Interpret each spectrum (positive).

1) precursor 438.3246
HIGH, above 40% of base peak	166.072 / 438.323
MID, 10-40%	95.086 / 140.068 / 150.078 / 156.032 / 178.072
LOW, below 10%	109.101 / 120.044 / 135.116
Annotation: C26H40N5O+; most likely C26H39N5O as [M+H]+. No structure assigned. Likely class: Prenol lipids. Confidence 0.89. RT 5.2 min.
Peaks:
95.086 = C7H11+
109.101 = C8H13+
120.044 = C7H6NO+
135.116 = C10H15+
140.068 = C5H8N4O+•
150.078 = C6H8N5+
166.072 = C6H8N5O+
178.072 = C7H8N5O+
438.323 = precursor
Chance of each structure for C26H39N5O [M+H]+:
C=C1CCC2C(C)(C)CCCC2(C)C1CCC(C)=CCn1c(=O)n(C)c2ncnc(N)c21: 0.12
CC(=CCn1c(=O)n(C)c2ncnc(N)c21)CCC1(C)C(C)CCC2(C)C(C)=CCCC21: 0.09
C=C1CCC2C(C)(C)CCCC2(C)C1CCC(C)=CCn1c[n+](C)c2ncnc(N[O-])c21: 0.04
none of these: 0.75

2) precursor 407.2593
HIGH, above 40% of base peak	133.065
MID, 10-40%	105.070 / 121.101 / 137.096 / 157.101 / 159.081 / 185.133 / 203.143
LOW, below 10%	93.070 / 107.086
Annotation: C27H35O3+; most likely C27H34O3 as [M+H]+. No structure assigned. Confidence 0.74. RT 6.0 min.
Peaks:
93.070 = C7H9+
105.070 = C8H9+
107.086 = C8H11+
133.065 = C9H9O+
137.096 = C9H13O+
157.101 = C12H13+
159.081 = C11H11O+
185.133 = C14H17+
203.143 = C14H19O+
Chance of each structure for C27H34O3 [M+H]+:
CC(C=CC=C(C)C=CC1=C(C)C(=O)CCC1(C)C)=CC=CC=C(C)C=CC(=O)O (in silico): 0.11
none of these: 0.89

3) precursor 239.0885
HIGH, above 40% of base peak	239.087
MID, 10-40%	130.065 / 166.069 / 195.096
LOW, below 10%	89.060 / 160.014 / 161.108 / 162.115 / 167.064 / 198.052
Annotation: Small ions: 130.065 C9H8N+, 89.060 C4H9O2+. Commonly read as 130.065 (indole methylene), though other structures fit. RT 2.6 min.

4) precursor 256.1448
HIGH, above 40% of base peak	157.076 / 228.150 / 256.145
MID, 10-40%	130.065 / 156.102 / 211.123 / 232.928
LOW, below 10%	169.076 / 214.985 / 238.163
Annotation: Best ion formula, uncertain: C15H18N3O+. Another ion of the same compound would help confirm this. Confidence 0.77. RT 2.2 min.
Peaks:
130.065 = C9H8N+
157.076 = C10H9N2+ (C5H9NO lost)
169.076 = C11H9N2+ (C4H9NO lost)
211.123 = C14H15N2+ (CH3NO lost)
228.150 = C14H18N3+ (CO lost)
256.145 = precursor

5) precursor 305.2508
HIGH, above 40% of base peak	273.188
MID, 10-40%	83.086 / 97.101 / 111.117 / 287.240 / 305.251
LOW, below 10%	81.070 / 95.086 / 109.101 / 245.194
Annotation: Losses from the precursor: H2O to 287.240. Small ions: 97.101 C7H13+, 95.086 C7H11+, 83.086 C6H11+, 81.070 C6H9+. RT 4.7 min.

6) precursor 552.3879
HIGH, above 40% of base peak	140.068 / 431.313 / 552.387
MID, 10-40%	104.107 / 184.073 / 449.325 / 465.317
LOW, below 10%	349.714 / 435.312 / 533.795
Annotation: Best ion formula, uncertain: C29H55NNaO7+. Confidence 0.50. RT 5.7 min.
Peaks:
104.107 = C5H14NO+
140.068 = C5H11NNaO2+
431.313 = C25H44NaO4+
552.387 = precursor

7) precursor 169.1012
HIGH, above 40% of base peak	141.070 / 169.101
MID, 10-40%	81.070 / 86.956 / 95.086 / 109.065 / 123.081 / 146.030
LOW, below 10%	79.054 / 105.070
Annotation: Best ion formula, uncertain: C13H13+. RT 3.5 min.

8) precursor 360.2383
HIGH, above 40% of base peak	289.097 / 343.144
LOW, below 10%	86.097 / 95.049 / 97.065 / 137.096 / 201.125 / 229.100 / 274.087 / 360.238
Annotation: Small ions: 137.096 C9H13O+, 86.097 C5H12N+. RT 2.5 min.

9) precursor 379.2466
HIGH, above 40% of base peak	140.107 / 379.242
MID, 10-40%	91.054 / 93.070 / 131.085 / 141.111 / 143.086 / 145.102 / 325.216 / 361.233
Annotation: Losses from the precursor: 3 H2O to 325.216. Small ions: 145.102 C11H13+, 143.086 C11H11+, 140.107 C8H14NO+, 131.085 C10H11+, 93.070 C7H9+, 91.054 C7H7+. Commonly read as 91.054 (benzyl or tropylium), though other structures fit. RT 3.6 min.

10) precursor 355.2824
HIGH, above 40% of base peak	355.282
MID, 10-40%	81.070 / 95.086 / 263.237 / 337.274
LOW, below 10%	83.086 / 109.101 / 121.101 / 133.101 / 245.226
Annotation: Tentatively 2-[2-(2-tridecoxyethoxy)ethoxy]ethanol, CCCCCCCCCCCCCOCCOCCOCCO or a related isomer (C19H40O4, [M+Na]+). Another ion of the same compound would help confirm this. Confidence 0.57. RT 6.1 min.
Peaks:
81.070 = C6H9+
83.086 = C6H11+
95.086 = C7H11+
109.101 = C8H13+
133.101 = C10H13+
245.226 = C18H29+
263.237 = C18H31O+ (CH9NaO3 lost)
355.282 = precursor

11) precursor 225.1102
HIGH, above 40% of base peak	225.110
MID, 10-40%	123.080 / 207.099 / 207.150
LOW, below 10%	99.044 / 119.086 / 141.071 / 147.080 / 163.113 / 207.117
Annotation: Losses from the precursor: H2O to 207.099. Small ions: 123.080 C8H11O+, 99.044 C5H7O2+. RT 2.4 min.

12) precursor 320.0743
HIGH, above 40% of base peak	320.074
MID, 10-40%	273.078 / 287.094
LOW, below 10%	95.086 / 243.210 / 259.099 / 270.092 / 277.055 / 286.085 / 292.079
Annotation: Best ion formula, uncertain: C19H14NO2S+. Confidence 0.73. RT 4.9 min.
Peaks:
259.099 = C18H13NO+•
270.092 = C19H12NO+ (H2OS lost)
273.078 = C18H11NO2+•
277.055 = C17H11NOS+•
286.085 = C19H12NO2+ (H2S lost)
287.094 = C19H13NO2+•
292.079 = C18H14NOS+ (CO lost)
320.074 = precursor

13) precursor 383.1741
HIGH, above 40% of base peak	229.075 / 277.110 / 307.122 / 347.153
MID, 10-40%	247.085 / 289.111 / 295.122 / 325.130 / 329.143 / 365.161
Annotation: Losses from the precursor: 2 H2O to 347.153, 3 H2O to 329.143. Formula candidates: C16H31O8S+ (score 0.11, explains 63%). RT 3.0 min.

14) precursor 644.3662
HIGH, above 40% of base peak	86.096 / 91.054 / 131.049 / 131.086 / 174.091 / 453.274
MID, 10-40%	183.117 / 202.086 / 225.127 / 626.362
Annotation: Small ions: 131.086 C10H11+, 91.054 C7H7+, 86.096 C5H12N+. Commonly read as 91.054 (benzyl or tropylium), 86.096 (leucine or isoleucine immonium), though other structures fit. RT 5.2 min.

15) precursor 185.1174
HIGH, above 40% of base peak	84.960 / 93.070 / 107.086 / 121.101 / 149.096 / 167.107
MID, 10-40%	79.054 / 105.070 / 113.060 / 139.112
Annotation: C10H17O3+; most likely C10H16O3 as [M+H]+. No structure assigned. Confidence 0.86. RT 2.4 min.
Peaks:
79.054 = C6H7+
93.070 = C7H9+ (C3H8O3 lost)
105.070 = C8H9+ (C2H8O3 lost)
107.086 = C8H11+ (C2H6O3 lost)
113.060 = C6H9O2+ (C4H8O lost)
139.112 = C9H15O+ (CH2O2 lost)
149.096 = C10H13O+ (2 H2O lost)
167.107 = C10H15O2+ (H2O lost)
Chance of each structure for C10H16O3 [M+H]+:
CC(=O)CCCCC1CCC(=O)O1 (in silico): 0.08
3-isopropenyl-6-oxoheptanoic acid, C=C(C)C(CCC(C)=O)CC(=O)O: 0.08
none of these: 0.84

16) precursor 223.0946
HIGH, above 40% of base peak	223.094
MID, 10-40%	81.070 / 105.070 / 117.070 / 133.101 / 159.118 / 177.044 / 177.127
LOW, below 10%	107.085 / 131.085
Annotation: Best ion formula, uncertain: C10H16NaO4+. The call may need more than this one scan. Confidence 0.65. RT 2.5 min.
Peaks:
81.070 = C6H9+
105.070 = C8H9+
107.085 = C8H11+
117.070 = C9H9+
131.085 = C10H11+ (H5NaO4 lost)
223.094 = precursor

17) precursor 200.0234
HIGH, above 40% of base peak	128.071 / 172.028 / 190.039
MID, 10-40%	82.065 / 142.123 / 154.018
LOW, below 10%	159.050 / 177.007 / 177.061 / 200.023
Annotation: Losses from the precursor: CO to 172.028, CH2O2 to 154.018. RT 0.4 min.

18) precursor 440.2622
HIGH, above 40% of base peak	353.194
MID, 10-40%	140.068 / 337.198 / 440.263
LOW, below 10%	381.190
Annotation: Formula candidates: C21H39NNaO7+ (score 0.43, explains 83%). RT 3.2 min.

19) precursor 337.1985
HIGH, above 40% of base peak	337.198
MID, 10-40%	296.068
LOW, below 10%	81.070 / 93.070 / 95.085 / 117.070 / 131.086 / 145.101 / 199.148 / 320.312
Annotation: Small ions: 145.101 C11H13+, 131.086 C10H11+, 117.070 C9H9+, 95.085 C7H11+, 93.070 C7H9+, 81.070 C6H9+. RT 4.2 min.

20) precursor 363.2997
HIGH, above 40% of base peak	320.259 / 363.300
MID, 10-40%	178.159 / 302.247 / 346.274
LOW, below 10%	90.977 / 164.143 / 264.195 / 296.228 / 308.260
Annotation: Best ion formula, uncertain: C22H39N2O2+. Confidence 0.81. RT 3.9 min.
Peaks:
164.143 = C11H18N+
178.159 = C12H20N+
264.195 = C16H26NO2+ (C6H13N lost)
302.247 = C20H32NO+ (C2H7NO lost)
320.259 = C20H34NO2+ (C2H5N lost)
346.274 = C22H36NO2+ (NH3 lost)
363.300 = precursor

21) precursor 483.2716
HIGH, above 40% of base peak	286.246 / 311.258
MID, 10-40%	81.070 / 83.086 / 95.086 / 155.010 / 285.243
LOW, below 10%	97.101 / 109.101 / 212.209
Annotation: Tentatively the lipid LPG 16:1 (C22H43O9P, [M+H]+). Confidence 0.51. RT 4.6 min.
Peaks:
81.070 = C6H9+
83.086 = C6H11+
95.086 = C7H11+
97.101 = C7H13+
109.101 = C8H13+
155.010 = C3H8O5P+
285.243 = C17H33O3+
311.258 = C19H35O3+

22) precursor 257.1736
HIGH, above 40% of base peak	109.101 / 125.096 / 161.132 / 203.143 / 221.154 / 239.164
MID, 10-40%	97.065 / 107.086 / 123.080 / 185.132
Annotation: Tentatively the lipid FA 14:2;O2 (C14H24O4, [M+H]+). Confidence 0.62. RT 3.4 min.
Peaks:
97.065 = C6H9O+
107.086 = C8H11+
109.101 = C8H13+
123.080 = C8H11O+
125.096 = C8H13O+
161.132 = C12H17+ (C2H8O4 lost)
185.132 = C14H17+ (H8O4 lost)
203.143 = C14H19O+ (3 H2O lost)
221.154 = C14H21O2+ (2 H2O lost)
239.164 = C14H23O3+ (H2O lost)

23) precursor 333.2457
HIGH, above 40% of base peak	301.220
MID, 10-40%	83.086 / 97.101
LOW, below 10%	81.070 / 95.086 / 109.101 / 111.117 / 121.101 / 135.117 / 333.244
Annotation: Losses from the precursor: CH4O to 301.220. Formula candidates: C18H37O3S+ (score 0.89, explains 97%). If right, neutral C18H36O3S, [M+H]+. Assuming C18H37O3S+: assigned ions: 301.220 C17H33O2S+, 109.101 C8H13+, 97.101 C7H13+, 95.086 C7H11+, 83.086 C6H11+, 81.070 C6H9+. RT 5.4 min.

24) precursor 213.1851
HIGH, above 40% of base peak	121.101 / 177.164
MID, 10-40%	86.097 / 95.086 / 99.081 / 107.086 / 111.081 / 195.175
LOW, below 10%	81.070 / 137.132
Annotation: Losses from the precursor: H2O to 195.175, 2 H2O to 177.164. Small ions: 137.132 C10H17+, 111.081 C7H11O+, 99.081 C6H11O+, 95.086 C7H11+, 81.070 C6H9+. RT 2.5 min.

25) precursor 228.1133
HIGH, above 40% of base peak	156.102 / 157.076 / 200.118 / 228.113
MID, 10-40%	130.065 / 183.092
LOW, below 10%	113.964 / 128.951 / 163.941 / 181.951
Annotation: Best ion formula, uncertain: C13H14N3O+. Confidence 0.61. RT 0.6 min.
Peaks:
130.065 = C9H8N+ (C4H6N2O lost)
157.076 = C10H9N2+ (C3H5NO lost)
183.092 = C12H11N2+ (CH3NO lost)
200.118 = C12H14N3+ (CO lost)
228.113 = precursor

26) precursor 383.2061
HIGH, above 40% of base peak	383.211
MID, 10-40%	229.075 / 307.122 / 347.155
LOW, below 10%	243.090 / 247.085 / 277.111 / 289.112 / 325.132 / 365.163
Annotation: Reads as calcium adduct ion (CaC18H35N2O2S+). Confidence 0.59. RT 3.0 min.

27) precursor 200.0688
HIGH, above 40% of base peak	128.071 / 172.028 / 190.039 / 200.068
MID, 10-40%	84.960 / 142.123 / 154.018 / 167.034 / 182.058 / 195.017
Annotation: Losses from the precursor: H2O to 182.058. RT 0.3 min.

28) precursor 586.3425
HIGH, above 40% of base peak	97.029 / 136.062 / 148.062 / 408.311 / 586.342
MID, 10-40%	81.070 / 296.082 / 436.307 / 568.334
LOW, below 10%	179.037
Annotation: Small ions: 148.062 C6H6N5+, 136.062 C5H6N5+, 97.029 C5H5O2+, 81.070 C6H9+. Commonly read as 136.062 (protonated adenine), though other structures fit. Formula candidates: C31H48N5O4S+ (score 0.14, explains 85%). RT 5.4 min.

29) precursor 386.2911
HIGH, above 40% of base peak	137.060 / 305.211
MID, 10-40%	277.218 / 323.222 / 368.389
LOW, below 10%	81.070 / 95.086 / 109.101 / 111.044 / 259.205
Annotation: Best ion formula, uncertain: C21H40NO5+. Confidence 0.64. RT 6.4 min.
Peaks:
81.070 = C6H9+
95.086 = C7H11+
109.101 = C8H13+
137.060 = C8H9O2+
259.205 = C18H27O+
305.211 = C19H29O3+ (C2H11NO2 lost)
323.222 = C19H31O4+ (C2H9NO lost)
Chance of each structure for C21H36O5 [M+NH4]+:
CCOC1(CCCCCCCCCCCCC(=O)O)OC(=O)C(C)=C1C: 0.15
COC(=O)CCCCCCCCCCCCC1(OC)OC(=O)C(C)=C1C (in silico): 0.09
CCOC(=O)CCCCCCCCCCCCC1(O)OC(=O)C(C)=C1C: 0.05
none of these: 0.71

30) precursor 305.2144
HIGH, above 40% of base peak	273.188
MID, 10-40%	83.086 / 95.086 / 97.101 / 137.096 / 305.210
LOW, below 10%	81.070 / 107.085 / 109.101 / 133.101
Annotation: Losses from the precursor: CH4O to 273.188. Formula candidates: C16H33O3S+ (score 0.88, explains 97%). If right, neutral C16H32O3S, [M+H]+. Assuming C16H33O3S+: fragment formulas: 273.188 C15H29O2S+, 137.096 C9H13O+, 133.101 C10H13+, 109.101 C8H13+, 107.085 C8H11+, 97.101 C7H13+, 95.086 C7H11+, 83.086 C6H11+, 81.070 C6H9+. RT 4.8 min.

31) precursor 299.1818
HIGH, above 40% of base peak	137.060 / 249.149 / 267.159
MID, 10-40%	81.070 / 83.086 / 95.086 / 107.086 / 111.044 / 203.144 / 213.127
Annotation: Small ions: 107.086 C8H11+, 95.086 C7H11+, 83.086 C6H11+, 81.070 C6H9+. RT 4.2 min.

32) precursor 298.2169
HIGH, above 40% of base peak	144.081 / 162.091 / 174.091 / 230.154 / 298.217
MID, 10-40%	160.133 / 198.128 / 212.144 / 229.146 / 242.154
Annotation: C20H28NO+; most likely C20H27NO as [M+H]+. No structure assigned. Confidence 0.86. RT 6.5 min.
Peaks:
144.081 = C10H10N+
162.091 = C10H12NO+
174.091 = C11H12NO+
198.128 = C14H16N+
212.144 = C15H18N+ (C5H10O lost)
229.146 = C15H19NO+•
230.154 = C15H20NO+ (C5H8 lost)
242.154 = C16H20NO+ (C4H8 lost)
298.217 = precursor

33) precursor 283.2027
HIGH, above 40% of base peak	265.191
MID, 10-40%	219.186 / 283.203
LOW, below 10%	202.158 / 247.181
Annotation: Best ion formula, uncertain: C15H27N2O3+. Confidence 0.73. RT 2.8 min.
Peaks:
202.158 = C14H20N+ (CH7NO3 lost)
219.186 = C14H23N2+ (CH2O2 + H2O lost)
247.181 = C15H23N2O+ (2 H2O lost)
265.191 = C15H25N2O2+ (H2O lost)
283.203 = precursor

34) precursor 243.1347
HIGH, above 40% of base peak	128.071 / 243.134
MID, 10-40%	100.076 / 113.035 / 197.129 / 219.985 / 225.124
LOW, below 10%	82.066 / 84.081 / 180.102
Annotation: C11H19N2O4+; most likely C11H18N2O4 as [M+H]+. No structure assigned. Likely class: Carboxylic acids and derivatives. Confidence 0.83. RT 0.4 min.
Peaks:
82.066 = C5H8N+
84.081 = C5H10N+
100.076 = C5H10NO+
113.035 = C4H5N2O2+
128.071 = C6H10NO2+
180.102 = C10H14NO2+ (CH5NO2 lost)
197.129 = C10H17N2O2+ (CH2O2 lost)
225.124 = C11H17N2O3+ (H2O lost)
243.134 = precursor

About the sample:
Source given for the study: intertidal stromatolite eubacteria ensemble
Instrument: Q Exactive
Preparation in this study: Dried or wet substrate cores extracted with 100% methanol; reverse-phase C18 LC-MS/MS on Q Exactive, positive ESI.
Time: day 2
Method: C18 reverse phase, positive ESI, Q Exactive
Material: stromatolite substrate core
Extract: methanol (100%)
Core depth: 0-1cm
Setting: Middle of pool
Title: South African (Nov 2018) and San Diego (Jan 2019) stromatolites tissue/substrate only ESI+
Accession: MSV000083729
